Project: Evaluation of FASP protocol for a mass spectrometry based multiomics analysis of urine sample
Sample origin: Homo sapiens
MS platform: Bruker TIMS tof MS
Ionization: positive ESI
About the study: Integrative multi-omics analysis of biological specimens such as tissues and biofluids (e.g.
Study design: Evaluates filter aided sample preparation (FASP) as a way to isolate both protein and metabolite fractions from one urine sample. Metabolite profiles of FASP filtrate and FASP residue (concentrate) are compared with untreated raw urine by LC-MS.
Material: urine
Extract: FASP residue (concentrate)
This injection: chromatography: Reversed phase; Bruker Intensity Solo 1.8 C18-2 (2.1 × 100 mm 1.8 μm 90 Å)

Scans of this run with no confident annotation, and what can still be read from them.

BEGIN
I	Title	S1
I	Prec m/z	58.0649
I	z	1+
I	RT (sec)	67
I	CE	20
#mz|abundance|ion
42.0330|100|C2H4N+
43.0419|25|
47.9273|6|
56.0482|13|
58.0647|85|C3H8N+ precursor
END
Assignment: The ion is C3H8N+. A better scan would help confirm this.
Possible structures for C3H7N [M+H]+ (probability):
Allylamine, C=CCN, p=0.28
Propyleneimine, CC1CN1, p=0.13
Azetidine, C1CNC1, p=0.09
other, p=0.50

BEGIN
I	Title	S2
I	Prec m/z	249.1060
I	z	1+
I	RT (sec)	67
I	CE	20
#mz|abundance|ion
40.9616|10|
74.0232|9|C2H4NO2+
114.8928|8|
134.0305|16|
136.0475|100|C4H7N3NaO+
137.0435|7|
138.0529|48|
138.0823|7|
142.0872|11|
149.0242|9|
161.0497|9|
189.0450|9|
191.0036|20|
195.0738|14|C7H9N5O2+•
END
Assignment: Tentatively Creatinine, CN1CC(=O)NC1=N (C4H7N3O, [2M+Na]+). This ion alone may not settle the call.

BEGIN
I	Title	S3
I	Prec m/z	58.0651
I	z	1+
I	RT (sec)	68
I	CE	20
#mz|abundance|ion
40.0164|5|
42.0341|100|C2H4N+
43.0413|78|
44.0503|17|
45.0946|5|
58.0634|35|
END
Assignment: Best ion formula, uncertain: C3H8N+. A better scan would help confirm this.
Possible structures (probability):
Allylamine, C=CCN as [M+H]+, p=0.09
1-Amino-2-propanol, CC(O)CN as [M+H-H2O]+, p=0.06
Propyleneimine, CC1CN1 as [M+H]+, p=0.06
Azetidine, C1CNC1 as [M+H]+, p=0.04
Cyclopropylamine, NC1CC1 as [M+H]+, p=0.03
other, p=0.72
